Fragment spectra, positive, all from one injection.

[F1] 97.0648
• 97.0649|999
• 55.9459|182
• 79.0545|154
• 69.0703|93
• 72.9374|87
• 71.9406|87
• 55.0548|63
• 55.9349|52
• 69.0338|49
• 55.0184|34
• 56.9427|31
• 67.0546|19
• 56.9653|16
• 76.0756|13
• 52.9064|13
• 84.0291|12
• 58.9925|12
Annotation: The ion is C6H9O+.

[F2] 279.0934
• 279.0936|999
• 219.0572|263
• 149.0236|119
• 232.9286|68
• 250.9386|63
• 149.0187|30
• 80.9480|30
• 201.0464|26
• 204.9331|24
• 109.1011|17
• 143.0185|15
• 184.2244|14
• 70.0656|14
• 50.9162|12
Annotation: Ion formula probably C18H16OP+. This spectrum alone may not be enough to confirm it.

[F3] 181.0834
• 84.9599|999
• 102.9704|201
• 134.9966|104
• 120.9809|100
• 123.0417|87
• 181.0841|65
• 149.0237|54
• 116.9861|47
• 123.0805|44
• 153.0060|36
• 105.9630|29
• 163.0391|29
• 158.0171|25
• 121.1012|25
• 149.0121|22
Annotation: Ion formula probably C8H14NaO3+. This spectrum alone may not be enough to confirm it. Some main peaks are unassigned, so the spectrum may be mixed.

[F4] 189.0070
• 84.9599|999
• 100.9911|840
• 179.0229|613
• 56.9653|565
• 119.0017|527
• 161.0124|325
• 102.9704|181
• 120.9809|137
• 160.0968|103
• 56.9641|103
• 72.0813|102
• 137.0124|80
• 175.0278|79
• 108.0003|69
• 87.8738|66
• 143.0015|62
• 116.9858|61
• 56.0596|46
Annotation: Likely calcium adduct ion: CaC5H9O5+.

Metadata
Instrument: Q Exactive
Preparation in this study: Chemical standards in a well plate, analysed on a Q Exactive in positive mode.
Run type: standard
Method: Q Exactive, positive mode
Study: MSMS-Chooser - GNPS00001
